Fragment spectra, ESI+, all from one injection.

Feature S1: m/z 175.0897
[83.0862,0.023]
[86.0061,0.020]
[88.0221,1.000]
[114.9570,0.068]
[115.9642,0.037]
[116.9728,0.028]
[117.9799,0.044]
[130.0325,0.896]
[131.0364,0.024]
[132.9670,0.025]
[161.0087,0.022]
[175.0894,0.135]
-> Likely formula C7H14N2OS ([M+H]+, ion C7H15N2OS+). Eluted at 8.3 min. CE 30.
Annotated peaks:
- 88.0221: C3H6NS+
- 130.0325: C5H8NOS+
- 175.0894: C7H15N2OS+ precursor
Possible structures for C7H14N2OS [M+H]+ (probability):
- N,N-dimethylmorpholine-4-carbothioamide, CN(C)C(=S)N1CCOCC1 0.37
- none of these 0.63

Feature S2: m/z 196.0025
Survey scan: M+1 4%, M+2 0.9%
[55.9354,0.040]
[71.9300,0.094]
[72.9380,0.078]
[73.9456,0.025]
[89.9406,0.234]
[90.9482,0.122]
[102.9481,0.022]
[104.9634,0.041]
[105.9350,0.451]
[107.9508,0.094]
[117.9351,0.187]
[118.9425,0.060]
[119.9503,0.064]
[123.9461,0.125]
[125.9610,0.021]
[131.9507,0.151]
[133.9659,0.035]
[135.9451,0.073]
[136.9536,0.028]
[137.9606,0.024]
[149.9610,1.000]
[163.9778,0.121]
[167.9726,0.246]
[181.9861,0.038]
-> Reads as inorganic or metal-containing ion. Eluted at 8.3 min. CE 30.

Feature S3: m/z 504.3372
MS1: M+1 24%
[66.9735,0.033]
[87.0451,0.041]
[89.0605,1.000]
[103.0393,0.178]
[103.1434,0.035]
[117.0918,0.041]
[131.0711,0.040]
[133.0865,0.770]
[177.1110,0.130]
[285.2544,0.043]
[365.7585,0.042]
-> [M+NH4]+ of C22H46O11; best candidate, uncertain: CCOCCOCCOCCOCCOCCOCCOCCOCCOCCOCCO. Class: Organooxygen compounds. Eluted at 8.3 min. CE 30.
Annotated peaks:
- 87.0451: C4H7O2+
- 89.0605: C4H9O2+
- 103.0393: C4H7O3+
- 117.0918: C6H13O2+
- 133.0865: C6H13O3+
Possible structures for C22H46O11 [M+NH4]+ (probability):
- CCOCCOCCOCCOCCOCCOCCOCCOCCOCCOCCO 0.62
- OCCOCCOCCOCCOCCCCOCCOCCOCCOCCOCCO 0.03
- none of these 0.35

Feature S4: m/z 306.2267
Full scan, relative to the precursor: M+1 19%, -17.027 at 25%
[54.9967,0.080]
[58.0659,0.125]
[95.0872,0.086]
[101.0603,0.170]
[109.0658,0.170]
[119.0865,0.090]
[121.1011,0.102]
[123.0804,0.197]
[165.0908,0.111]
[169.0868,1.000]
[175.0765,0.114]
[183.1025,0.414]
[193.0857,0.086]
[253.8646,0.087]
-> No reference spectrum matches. Tentative formulas, best first: C15H32NO5+ 0.50. Assuming C15H32NO5+: main product ions: 165.0908 C10H13O2+, 123.0804 C8H11O+, 121.1011 C9H13+, 119.0865 C9H11+, 109.0658 C7H9O+, 101.0603 C5H9O2+. Eluted at 8.2 min. CE 30.

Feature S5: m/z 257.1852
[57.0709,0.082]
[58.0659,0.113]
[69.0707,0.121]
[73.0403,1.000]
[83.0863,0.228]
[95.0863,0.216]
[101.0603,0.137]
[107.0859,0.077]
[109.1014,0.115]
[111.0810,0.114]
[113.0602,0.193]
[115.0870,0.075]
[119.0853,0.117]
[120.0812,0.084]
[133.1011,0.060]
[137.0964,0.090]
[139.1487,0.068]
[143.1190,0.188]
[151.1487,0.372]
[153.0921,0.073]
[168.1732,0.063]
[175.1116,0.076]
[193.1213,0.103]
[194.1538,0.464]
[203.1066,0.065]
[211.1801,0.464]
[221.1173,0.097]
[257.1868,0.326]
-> Likely formula C13H24N2O3 ([M+H]+, ion C13H25N2O3+). Eluted at 8.2 min. CE 30.
Annotated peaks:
- 57.0709: C4H9+
- 58.0659: C3H8N+
- 69.0707: C5H9+
- 73.0403: C2H5N2O+
- 83.0863: C6H11+
- 95.0863: C7H11+
- 101.0603: C5H9O2+
- 107.0859: C8H11+
- 109.1014: C8H13+
- 111.0810: C7H11O+
- 113.0602: C6H9O2+
- 115.0870: C5H11N2O+
- 119.0853: C9H11+
- 120.0812: C8H10N+
- 133.1011: C10H13+
- 137.0964: C9H13O+
- 139.1487: C10H19+
- 143.1190: C7H15N2O+
- 151.1487: C11H19+
- 153.0921: C9H13O2+
- 175.1116: C12H15O+
- 194.1538: C12H20NO+
- 257.1868: C13H25N2O3+ precursor

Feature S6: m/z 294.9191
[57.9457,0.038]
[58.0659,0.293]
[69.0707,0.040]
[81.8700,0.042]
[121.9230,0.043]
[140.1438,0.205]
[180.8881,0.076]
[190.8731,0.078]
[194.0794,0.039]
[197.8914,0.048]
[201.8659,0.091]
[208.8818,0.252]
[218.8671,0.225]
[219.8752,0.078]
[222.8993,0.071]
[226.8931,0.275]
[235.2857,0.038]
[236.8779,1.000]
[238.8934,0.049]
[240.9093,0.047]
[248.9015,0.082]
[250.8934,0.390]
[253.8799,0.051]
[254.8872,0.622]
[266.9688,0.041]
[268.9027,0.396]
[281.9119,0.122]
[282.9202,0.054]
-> Reads as inorganic or metal-containing ion. Eluted at 8.3 min. CE 30.

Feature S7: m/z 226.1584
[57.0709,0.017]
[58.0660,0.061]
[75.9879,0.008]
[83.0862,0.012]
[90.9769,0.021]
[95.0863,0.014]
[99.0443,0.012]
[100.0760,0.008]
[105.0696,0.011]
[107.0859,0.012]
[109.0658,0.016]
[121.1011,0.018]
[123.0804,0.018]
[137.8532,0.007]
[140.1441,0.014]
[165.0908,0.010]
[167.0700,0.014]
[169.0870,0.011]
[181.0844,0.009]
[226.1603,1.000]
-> Tentative composition C16H20N+. Eluted at 8.3 min. CE 30.

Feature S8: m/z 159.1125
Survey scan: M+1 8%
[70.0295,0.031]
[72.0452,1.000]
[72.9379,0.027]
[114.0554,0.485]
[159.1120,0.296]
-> [M+H]+ of C7H14N2O2; best candidate, uncertain: N,N-dimethylmorpholine-4-carboxamide, CN(C)C(=O)N1CCOCC1. Eluted at 8.3 min. CE 30.
Annotated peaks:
- 72.0452: C3H6NO+
- 114.0554: C5H8NO2+
- 159.1120: C7H15N2O2+ precursor
Possible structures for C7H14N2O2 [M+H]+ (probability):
- N,N-dimethylmorpholine-4-carboxamide, CN(C)C(=O)N1CCOCC1 0.55
- none of these 0.45

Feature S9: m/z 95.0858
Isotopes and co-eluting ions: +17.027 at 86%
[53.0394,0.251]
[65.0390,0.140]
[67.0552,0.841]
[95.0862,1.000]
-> Tentative composition C7H11+. Eluted at 8.3 min. CE 30.
Annotated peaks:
- 53.0394: C4H5+
- 65.0390: C5H5+
- 67.0552: C5H7+
- 95.0862: C7H11+ precursor

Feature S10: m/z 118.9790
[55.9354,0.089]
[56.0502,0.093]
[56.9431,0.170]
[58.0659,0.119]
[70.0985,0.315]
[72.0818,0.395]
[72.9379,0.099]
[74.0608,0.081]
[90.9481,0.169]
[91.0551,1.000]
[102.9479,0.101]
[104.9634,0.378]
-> Reads as inorganic or metal-containing ion. A better scan would help confirm this. Eluted at 8.3 min. CE 30.

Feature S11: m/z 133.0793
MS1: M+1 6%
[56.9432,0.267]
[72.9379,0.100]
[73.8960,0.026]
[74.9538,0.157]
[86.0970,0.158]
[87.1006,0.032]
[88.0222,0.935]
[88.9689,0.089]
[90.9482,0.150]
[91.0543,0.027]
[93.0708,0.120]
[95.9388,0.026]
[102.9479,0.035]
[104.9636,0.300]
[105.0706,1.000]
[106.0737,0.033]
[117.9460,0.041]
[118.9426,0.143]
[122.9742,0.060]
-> Tentative composition C5H13N2S+. Much of the strong signal is not assigned to this ion. Eluted at 8.3 min. CE 30.

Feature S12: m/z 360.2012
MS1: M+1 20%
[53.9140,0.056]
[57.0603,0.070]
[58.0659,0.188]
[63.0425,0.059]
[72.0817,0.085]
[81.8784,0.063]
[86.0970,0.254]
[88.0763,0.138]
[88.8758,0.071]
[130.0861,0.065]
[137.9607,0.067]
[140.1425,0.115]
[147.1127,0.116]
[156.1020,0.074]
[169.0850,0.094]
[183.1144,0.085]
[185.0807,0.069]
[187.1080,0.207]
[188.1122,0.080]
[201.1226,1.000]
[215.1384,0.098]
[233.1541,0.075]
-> Tentative composition C17H30NO7+. A better scan would help confirm this. Eluted at 8.3 min. CE 30.

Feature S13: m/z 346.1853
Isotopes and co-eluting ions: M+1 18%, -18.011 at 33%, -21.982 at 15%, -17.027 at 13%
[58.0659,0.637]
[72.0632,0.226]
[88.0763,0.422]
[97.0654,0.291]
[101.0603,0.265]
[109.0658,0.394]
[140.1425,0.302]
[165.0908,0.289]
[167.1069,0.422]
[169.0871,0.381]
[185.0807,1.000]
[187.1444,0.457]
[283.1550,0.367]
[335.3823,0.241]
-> Tentative composition C16H28NO7+. A better scan would help confirm this. Eluted at 8.3 min. CE 30.
Annotated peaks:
- 58.0659: C3H8N+
- 88.0763: C4H10NO+
- 97.0654: C6H9O+
- 101.0603: C5H9O2+
- 109.0658: C7H9O+
- 165.0908: C10H13O2+
- 167.1069: C10H15O2+
- 169.0871: C9H13O3+
- 185.0807: C9H13O4+
- 283.1550: C15H23O5+

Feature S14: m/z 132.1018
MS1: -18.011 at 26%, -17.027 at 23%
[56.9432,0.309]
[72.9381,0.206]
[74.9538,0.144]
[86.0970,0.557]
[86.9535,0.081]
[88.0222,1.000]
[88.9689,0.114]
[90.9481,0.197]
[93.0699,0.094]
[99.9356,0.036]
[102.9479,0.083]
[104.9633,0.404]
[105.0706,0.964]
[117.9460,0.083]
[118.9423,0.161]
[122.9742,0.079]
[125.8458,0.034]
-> Ion formula C6H14NO2+; adduct and structure open. Much of the strong signal is not assigned to this ion. Eluted at 8.3 min. CE 30.

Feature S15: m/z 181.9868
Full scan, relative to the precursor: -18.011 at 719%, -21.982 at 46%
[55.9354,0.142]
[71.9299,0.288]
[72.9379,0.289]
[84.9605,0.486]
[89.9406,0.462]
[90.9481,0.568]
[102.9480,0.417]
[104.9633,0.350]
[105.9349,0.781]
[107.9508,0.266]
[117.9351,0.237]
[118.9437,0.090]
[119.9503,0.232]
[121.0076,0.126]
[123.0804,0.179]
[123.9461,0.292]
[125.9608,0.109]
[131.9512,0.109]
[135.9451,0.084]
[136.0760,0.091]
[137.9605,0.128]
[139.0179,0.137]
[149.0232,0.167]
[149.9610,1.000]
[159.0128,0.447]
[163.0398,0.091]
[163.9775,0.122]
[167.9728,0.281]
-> Reads as inorganic or metal-containing ion. Eluted at 8.3 min. CE 30.

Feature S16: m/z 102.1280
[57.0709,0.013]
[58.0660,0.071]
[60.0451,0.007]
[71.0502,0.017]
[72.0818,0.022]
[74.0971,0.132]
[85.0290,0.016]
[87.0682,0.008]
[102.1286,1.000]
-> [M+H]+ of C6H15N, probably Triethylamine, CCN(CC)CC. Class: Organonitrogen compounds. Eluted at 8.3 min. CE 30.
Annotated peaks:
- 57.0709: C4H9+
- 58.0660: C3H8N+
- 72.0818: C4H10N+
- 74.0971: C4H12N+
- 102.1286: C6H16N+ precursor
Possible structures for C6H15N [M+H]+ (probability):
- Triethylamine, CCN(CC)CC 0.75
- none of these 0.25

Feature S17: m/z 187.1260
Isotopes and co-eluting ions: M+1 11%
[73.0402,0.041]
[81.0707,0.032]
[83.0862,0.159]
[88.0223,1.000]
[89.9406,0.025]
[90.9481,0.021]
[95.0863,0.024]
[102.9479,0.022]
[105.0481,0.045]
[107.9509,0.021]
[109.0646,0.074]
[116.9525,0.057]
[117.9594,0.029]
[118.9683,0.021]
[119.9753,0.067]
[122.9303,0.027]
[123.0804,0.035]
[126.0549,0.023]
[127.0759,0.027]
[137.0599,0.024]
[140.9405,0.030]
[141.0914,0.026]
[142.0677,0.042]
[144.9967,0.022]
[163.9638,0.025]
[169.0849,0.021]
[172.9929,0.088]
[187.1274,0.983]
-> Likely formula C9H18N2S ([M+H]+, ion C9H19N2S+). Eluted at 8.3 min. CE 30.
Annotated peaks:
- 83.0862: C6H11+
- 88.0223: C3H6NS+
- 105.0481: C3H9N2S+
- 187.1274: C9H19N2S+ precursor
Possible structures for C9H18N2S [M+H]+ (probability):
- 3-cyclohexyl-1,1-dimethylthiourea, CN(C)C(=S)NC1CCCCC1 0.45
- none of these 0.55

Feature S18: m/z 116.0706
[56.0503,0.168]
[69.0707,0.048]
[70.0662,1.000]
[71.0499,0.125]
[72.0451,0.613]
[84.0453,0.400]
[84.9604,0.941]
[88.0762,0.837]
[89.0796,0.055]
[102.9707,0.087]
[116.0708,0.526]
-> Likely formula C5H9NO2 ([M+H]+, ion C5H10NO2+). Eluted at 8.3 min. CE 30.
Annotated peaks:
- 56.0503: C3H6N+
- 70.0662: C4H8N+
- 71.0499: C4H7O+
- 72.0451: C3H6NO+
- 84.0453: C4H6NO+
- 88.0762: C4H10NO+
- 116.0708: C5H10NO2+ precursor

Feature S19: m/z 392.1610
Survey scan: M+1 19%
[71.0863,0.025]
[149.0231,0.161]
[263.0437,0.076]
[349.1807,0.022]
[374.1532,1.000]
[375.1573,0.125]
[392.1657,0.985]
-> Tentative composition C21H27ClNO4+. The call may need more than this one scan. Eluted at 8.3 min. CE 30.
Annotated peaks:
- 149.0231: C8H5O3+
- 374.1532: C21H25ClNO3+
- 392.1657: C21H27ClNO4+ precursor

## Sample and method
Species: Homo sapiens
Acquired on: Agilent 6545 QTOF
Sample: extract: 80% methanol; material: breast cancer cells; strain: MDA-MB-231; genotype: KDM2B knockdown (shKDM2B); chromatography: Reversed phase; Agilent InfityLab Poroshell 120 SB-C18 (100 x 2.1mm, 2.7um)
Data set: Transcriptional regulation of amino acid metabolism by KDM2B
